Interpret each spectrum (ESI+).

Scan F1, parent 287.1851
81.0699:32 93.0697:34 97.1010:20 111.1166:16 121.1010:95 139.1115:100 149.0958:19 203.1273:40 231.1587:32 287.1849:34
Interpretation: Likely formula C15H26O5 ([M+H]+, ion C15H27O5+). Estimated probability 0.85. tR 4.4 min.
Annotated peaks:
81.0699 C6H9+
93.0697 C7H9+
97.1010 C7H13+
111.1166 C8H15+
121.1010 C9H13+
139.1115 C9H15O+
149.0958 C10H13O+
203.1273 C10H19O4+
231.1587 C12H23O4+
287.1849 C15H27O5+ precursor

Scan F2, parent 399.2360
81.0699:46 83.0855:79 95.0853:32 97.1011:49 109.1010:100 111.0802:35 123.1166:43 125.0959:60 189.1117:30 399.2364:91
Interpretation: Ion formula probably C21H35O7+. This ion alone may not settle the call. Estimated probability 0.87. tR 4.5 min.
Annotated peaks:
81.0699 C6H9+
83.0855 C6H11+
95.0853 C7H11+
97.1011 C7H13+
109.1010 C8H13+
111.0802 C7H11O+
123.1166 C9H15+
189.1117 C9H17O4+
399.2364 C21H35O7+ precursor

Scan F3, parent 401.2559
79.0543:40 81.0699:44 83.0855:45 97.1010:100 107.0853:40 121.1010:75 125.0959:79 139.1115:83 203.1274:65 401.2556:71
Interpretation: Small ions: 139.1115 C9H15O+, 121.1010 C9H13+, 107.0853 C8H11+, 97.1010 C7H13+, 83.0855 C6H11+, 81.0699 C6H9+, 79.0543 C6H7+. Tentative formulas, best first: C20H38N2O4P+ 0.27. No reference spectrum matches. tR 4.4 min.

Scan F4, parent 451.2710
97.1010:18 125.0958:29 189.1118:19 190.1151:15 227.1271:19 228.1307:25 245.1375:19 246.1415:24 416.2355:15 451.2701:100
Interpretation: Ion formula probably C21H40NO9+. tR 4.3 min.

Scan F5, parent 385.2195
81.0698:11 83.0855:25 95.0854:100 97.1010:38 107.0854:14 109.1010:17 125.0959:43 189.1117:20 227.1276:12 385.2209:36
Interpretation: Small ions: 109.1010 C8H13+, 107.0854 C8H11+, 97.1010 C7H13+, 95.0854 C7H11+, 83.0855 C6H11+, 81.0698 C6H9+. Tentative formulas, best first: C18H34NaO7+ 0.12. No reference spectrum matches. tR 4.4 min.

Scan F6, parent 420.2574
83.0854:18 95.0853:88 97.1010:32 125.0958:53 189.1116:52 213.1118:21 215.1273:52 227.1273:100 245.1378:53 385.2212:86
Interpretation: Ion formula probably C20H38NO8+. tR 4.3 min.
Annotated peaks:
83.0854 C6H11+
95.0853 C7H11+
97.1010 C7H13+
189.1116 C9H17O4+
213.1118 C11H17O4+
215.1273 C11H19O4+
227.1273 C12H19O4+
245.1378 C12H21O5+
385.2212 C20H33O7+

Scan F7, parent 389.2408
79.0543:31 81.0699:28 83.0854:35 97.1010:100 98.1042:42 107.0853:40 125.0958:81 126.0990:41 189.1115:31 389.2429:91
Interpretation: Small ions: 107.0853 C8H11+, 97.1010 C7H13+, 83.0854 C6H11+, 81.0699 C6H9+, 79.0543 C6H7+. No formula scored well. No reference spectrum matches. tR 4.2 min.

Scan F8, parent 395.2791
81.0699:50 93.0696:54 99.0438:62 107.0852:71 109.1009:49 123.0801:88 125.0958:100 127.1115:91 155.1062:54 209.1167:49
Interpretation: Likely formula C23H38O5 ([M+H]+, ion C23H39O5+). A better scan would help confirm this. Estimated probability 0.80. tR 4.2 min.
Annotated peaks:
81.0699 C6H9+
93.0696 C7H9+
99.0438 C5H7O2+
107.0852 C8H11+
109.1009 C8H13+
123.0801 C8H11O+
127.1115 C8H15O+
155.1062 C9H15O2+
209.1167 C12H17O3+

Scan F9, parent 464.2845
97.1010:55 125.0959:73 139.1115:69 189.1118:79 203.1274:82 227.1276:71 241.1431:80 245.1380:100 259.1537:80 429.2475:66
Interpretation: Ion formula probably C22H42NO9+. tR 4.5 min.
Annotated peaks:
97.1010 C7H13+
139.1115 C9H15O+
189.1118 C9H17O4+
203.1274 C10H19O4+
227.1276 C12H19O4+
241.1431 C13H21O4+
245.1380 C12H21O5+
259.1537 C13H23O5+
429.2475 C22H37O8+

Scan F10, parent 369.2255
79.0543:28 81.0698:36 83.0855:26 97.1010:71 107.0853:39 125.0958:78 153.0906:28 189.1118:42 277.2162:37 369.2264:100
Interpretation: Likely formula C20H32O6 ([M+H]+, ion C20H33O6+). Estimated probability 0.75. tR 4.2 min.
Annotated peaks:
79.0543 C6H7+
81.0698 C6H9+
83.0855 C6H11+
97.1010 C7H13+
107.0853 C8H11+
153.0906 C9H13O2+
189.1118 C9H17O4+
277.2162 C18H29O2+
369.2264 C20H33O6+ precursor

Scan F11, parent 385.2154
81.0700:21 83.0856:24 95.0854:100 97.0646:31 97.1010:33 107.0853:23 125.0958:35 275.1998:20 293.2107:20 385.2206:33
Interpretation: Tentative formulas, best first: C27H29O2+ 0.76; C19H33N2O4S+ 0.15. Under C27H29O2+: fragments: 107.0853 C8H11+, 97.1010 C7H13+, 97.0646 C6H9O+, 95.0854 C7H11+, 83.0856 C6H11+, 81.0700 C6H9+. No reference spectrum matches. tR 4.3 min.

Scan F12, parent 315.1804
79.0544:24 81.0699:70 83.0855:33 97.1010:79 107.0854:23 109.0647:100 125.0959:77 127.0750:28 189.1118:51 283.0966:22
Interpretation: Likely formula C16H26O6 ([M+H]+, ion C16H27O6+). Estimated probability 0.83. tR 4.3 min.
Annotated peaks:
79.0544 C6H7+
81.0699 C6H9+
83.0855 C6H11+
97.1010 C7H13+
107.0854 C8H11+
109.0647 C7H9O+
127.0750 C7H11O2+
189.1118 C9H17O4+

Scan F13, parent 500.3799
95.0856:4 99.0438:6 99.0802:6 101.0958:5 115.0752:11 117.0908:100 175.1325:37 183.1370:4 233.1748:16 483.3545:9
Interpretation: Likely PPG (8), CC(O)COC(C)COC(C)COC(C)COC(C)COC(C)COC(C)COC(C)CO (C24H50O9, [M+NH4]+). Estimated probability 0.75. tR 4.3 min.
Structure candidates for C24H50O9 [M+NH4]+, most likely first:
PPG (8), CC(O)COC(C)COC(C)COC(C)COC(C)COC(C)COC(C)COC(C)CO 75%
OCCCOCCCOCCCOCCCOCCCOCCCOCCCOCCCO 5%
CC(O)COC(C)COC(C)COC(C)COCC(C)OCC(C)OCC(C)OCC(C)O 4%
not listed 16%
Annotated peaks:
99.0438 C5H7O2+
99.0802 C6H11O+
101.0958 C6H13O+
115.0752 C6H11O2+
117.0908 C6H13O2+
175.1325 C9H19O3+
183.1370 C11H19O2+
233.1748 C12H25O4+

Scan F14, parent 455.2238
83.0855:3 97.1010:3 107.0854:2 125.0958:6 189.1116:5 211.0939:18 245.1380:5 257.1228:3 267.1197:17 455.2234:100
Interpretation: Ion formula probably C21H36NaO9+. tR 4.3 min.
Annotated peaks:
83.0855 C6H11+
97.1010 C7H13+
107.0854 C8H11+
189.1116 C9H17O4+
211.0939 C9H16NaO4+
245.1380 C12H21O5+
257.1228 C9H21O8+
267.1197 C12H20NaO5+
455.2234 C21H36NaO9+ precursor

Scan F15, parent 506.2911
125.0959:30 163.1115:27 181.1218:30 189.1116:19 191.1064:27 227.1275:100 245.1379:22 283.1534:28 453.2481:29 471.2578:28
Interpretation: Small ions: 163.1115 C11H15O+. Tentative formulas, best first: C28H44NO5S+ 0.10. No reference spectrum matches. tR 4.4 min.

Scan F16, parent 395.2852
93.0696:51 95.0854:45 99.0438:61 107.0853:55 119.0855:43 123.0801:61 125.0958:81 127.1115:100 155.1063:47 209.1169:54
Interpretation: Small ions: 155.1063 C9H15O2+, 127.1115 C8H15O+, 123.0801 C8H11O+, 119.0855 C9H11+, 107.0853 C8H11+, 99.0438 C5H7O2+, 95.0854 C7H11+, 93.0696 C7H9+. No formula scored well. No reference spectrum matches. tR 4.2 min.

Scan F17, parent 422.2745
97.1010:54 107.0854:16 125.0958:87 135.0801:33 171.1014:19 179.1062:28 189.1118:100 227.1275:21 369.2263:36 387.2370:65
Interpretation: Ion formula probably C20H40NO8+. tR 4.5 min.
Annotated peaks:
97.1010 C7H13+
107.0854 C8H11+
171.1014 C9H15O3+
179.1062 C11H15O2+
189.1118 C9H17O4+
227.1275 C12H19O4+
369.2263 C20H33O6+
387.2370 C20H35O7+

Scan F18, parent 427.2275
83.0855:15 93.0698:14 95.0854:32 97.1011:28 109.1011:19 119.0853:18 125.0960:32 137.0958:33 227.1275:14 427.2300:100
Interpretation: Ion formula probably C20H36NaO8+. This ion alone may not settle the call. Estimated probability 0.59. tR 4.5 min.
Annotated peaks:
83.0855 C6H11+
93.0698 C7H9+
95.0854 C7H11+
97.1011 C7H13+
109.1011 C8H13+
119.0853 C9H11+
137.0958 C9H13O+
227.1275 C12H19O4+
427.2300 C20H36NaO8+ precursor

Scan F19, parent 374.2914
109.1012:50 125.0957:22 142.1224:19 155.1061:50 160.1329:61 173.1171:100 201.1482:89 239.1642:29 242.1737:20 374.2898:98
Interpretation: Ion formula probably C20H40NO5+. Estimated probability 0.79. tR 4.3 min.
Annotated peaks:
109.1012 C8H13+
142.1224 C8H16NO+
155.1061 C9H15O2+
160.1329 C8H18NO2+
173.1171 C9H17O3+
201.1482 C11H21O3+
242.1737 C13H24NO3+
374.2898 C20H40NO5+ precursor

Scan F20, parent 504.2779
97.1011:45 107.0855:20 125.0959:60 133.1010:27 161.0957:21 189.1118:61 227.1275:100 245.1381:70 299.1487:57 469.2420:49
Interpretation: Neutral losses: H2O + NH3 to 469.2420. Small ions: 133.1010 C10H13+, 107.0855 C8H11+, 97.1011 C7H13+. Tentative formulas, best first: C24H42NO10+ 0.25. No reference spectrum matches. tR 4.5 min.

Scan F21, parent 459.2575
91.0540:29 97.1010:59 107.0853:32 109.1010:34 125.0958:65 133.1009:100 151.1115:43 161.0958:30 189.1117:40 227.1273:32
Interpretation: Ion formula probably C23H39O9+. Estimated probability 0.83. tR 4.2 min.
Annotated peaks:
91.0540 C7H7+
97.1010 C7H13+
107.0853 C8H11+
109.1010 C8H13+
133.1009 C10H13+
151.1115 C10H15O+
161.0958 C11H13O+
189.1117 C9H17O4+
227.1273 C12H19O4+

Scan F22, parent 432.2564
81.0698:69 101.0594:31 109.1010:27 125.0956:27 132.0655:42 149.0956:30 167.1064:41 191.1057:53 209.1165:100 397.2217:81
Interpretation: Small ions: 149.0956 C10H13O+, 132.0655 C5H10NO3+, 109.1010 C8H13+, 101.0594 C5H9O2+, 81.0698 C6H9+. No formula scored well. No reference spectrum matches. tR 4.2 min.

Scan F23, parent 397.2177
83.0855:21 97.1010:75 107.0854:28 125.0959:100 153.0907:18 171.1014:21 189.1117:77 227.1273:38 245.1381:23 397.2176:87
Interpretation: Ion formula probably C19H34NaO7+. This ion alone may not settle the call. Estimated probability 0.69. tR 4.4 min.
Annotated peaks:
83.0855 C6H11+
97.1010 C7H13+
107.0854 C8H11+
153.0907 C9H13O2+
171.1014 C9H15O3+
189.1117 C9H17O4+
227.1273 C12H19O4+
245.1381 C12H21O5+
397.2176 C19H34NaO7+ precursor

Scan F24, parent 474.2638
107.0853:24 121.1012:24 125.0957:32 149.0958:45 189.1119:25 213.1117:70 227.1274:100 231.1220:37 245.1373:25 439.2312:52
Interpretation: Small ions: 149.0958 C10H13O+, 121.1012 C9H13+, 107.0853 C8H11+. No formula scored well. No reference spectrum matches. tR 4.5 min.

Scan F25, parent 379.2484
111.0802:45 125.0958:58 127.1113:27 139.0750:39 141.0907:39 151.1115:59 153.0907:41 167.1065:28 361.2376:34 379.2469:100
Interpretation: Likely formula C22H34O5 ([M+H]+, ion C22H35O5+). Estimated probability 0.80. tR 4.3 min.
Annotated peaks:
111.0802 C7H11O+
127.1113 C8H15O+
139.0750 C8H11O2+
141.0907 C8H13O2+
151.1115 C10H15O+
153.0907 C9H13O2+
167.1065 C10H15O2+
361.2376 C22H33O4+
379.2469 C22H35O5+ precursor

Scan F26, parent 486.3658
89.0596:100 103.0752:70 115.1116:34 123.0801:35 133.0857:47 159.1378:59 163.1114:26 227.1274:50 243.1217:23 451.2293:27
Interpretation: Small ions: 163.1114 C11H15O+, 159.1378 C9H19O2+, 133.0857 C6H13O3+, 123.0801 C8H11O+, 115.1116 C7H15O+, 103.0752 C5H11O2+, 89.0596 C4H9O2+. Possible markers: 133.0857 (polyethylene glycol unit), 89.0596 (polyethylene glycol unit). No formula scored well. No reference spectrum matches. tR 4.5 min.

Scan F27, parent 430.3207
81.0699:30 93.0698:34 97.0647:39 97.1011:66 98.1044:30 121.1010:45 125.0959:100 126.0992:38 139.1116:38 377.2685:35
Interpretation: Small ions: 139.1116 C9H15O+, 121.1010 C9H13+, 97.1011 C7H13+, 97.0647 C6H9O+, 93.0698 C7H9+, 81.0699 C6H9+. No formula scored well. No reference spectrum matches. tR 4.5 min.

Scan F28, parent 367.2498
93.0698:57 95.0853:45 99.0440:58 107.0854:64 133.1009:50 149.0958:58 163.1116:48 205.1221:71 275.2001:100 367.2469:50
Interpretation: Small ions: 163.1116 C11H15O+, 149.0958 C10H13O+, 133.1009 C10H13+, 107.0854 C8H11+, 99.0440 C5H7O2+, 95.0853 C7H11+, 93.0698 C7H9+. No formula scored well. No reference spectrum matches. tR 4.2 min.

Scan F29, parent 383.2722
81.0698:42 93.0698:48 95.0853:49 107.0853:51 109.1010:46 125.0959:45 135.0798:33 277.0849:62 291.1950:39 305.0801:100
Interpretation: Small ions: 109.1010 C8H13+, 107.0853 C8H11+, 95.0853 C7H11+, 93.0698 C7H9+, 81.0698 C6H9+. No formula scored well. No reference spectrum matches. tR 4.2 min.

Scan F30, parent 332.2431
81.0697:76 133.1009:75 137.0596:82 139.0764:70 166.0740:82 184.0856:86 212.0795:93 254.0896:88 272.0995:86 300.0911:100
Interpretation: Ion formula probably C17H34NO5+. A better scan would help confirm this. tR 4.2 min.

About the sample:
Organism listed for the study: Homo sapiens
Acquired on: Q Exactive
Preparation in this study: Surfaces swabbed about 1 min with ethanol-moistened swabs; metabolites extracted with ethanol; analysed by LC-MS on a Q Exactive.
Setting: house
Material: surface swab
Extract: ethanol
Project: Homechem LCMS data
